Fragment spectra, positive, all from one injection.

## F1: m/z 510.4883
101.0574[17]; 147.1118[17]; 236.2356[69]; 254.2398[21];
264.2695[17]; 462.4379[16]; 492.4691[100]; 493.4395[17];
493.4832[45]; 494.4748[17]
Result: Peaks explained: 264.2695 C18H34N+, 236.2356 C16H30N+. Best ion formula, uncertain: C32H64NO3+. Some main peaks are unassigned, so the spectrum may be mixed. Retention 9.3 min.

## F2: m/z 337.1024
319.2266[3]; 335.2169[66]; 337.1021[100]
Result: Best ion formula, uncertain: C18H18NaO5+. Another ion of the same compound would help confirm this. Retention 5.3 min.

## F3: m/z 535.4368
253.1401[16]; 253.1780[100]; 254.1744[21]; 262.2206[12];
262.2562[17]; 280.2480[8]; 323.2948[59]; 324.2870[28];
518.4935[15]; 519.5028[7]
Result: Fragments: 323.2948 C21H39O2+, 253.1780 C15H25O3+. Best ion formula, uncertain: C33H59O5+. Retention 9.5 min.

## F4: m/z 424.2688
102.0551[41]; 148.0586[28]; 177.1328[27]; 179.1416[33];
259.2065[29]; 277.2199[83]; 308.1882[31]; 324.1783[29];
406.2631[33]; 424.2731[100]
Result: Fragment formulas: 406.2631 C23H36NO5+, 324.1783 C17H26NO5+, 308.1882 C17H26NO4+, 259.2065 C18H27O+, 179.1416 C12H19O+, 102.0551 C4H8NO2+. Best ion formula, uncertain: C23H38NO6+. Retention 5.2 min.

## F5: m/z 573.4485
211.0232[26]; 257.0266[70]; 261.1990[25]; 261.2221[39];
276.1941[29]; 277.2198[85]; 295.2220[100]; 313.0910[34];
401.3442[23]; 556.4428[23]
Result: Best ion formula, uncertain: C36H61O5+. A better scan would help confirm this. Some main peaks are unassigned, so the spectrum may be mixed. Retention 8.1 min.

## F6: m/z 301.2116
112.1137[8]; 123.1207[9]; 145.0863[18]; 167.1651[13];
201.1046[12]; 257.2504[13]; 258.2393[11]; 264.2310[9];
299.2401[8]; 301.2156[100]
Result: Best ion formula, uncertain: C18H30NaO2+. Another ion of the same compound would help confirm this. Retention 7.5 min.

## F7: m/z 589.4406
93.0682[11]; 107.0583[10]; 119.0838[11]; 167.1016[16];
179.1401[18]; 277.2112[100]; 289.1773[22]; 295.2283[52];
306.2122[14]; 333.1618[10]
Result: No annotation. Retention 8.3 min.

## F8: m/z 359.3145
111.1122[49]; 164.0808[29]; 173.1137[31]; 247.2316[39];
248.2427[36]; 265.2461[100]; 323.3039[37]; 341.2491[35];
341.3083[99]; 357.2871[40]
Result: The ion is C21H43O4+. A better scan would help confirm this. Some main peaks are unassigned, so the spectrum may be mixed. Retention 6.7 min.

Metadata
Organism: Homo sapiens
Instrument: maXis
Sample metadata: method: reverse phase C18, positive ESI, maXis II; extract: 80% methanol; clinical group: deceased; material: skin swab; treatment: decomposition of donor body outdoors
Data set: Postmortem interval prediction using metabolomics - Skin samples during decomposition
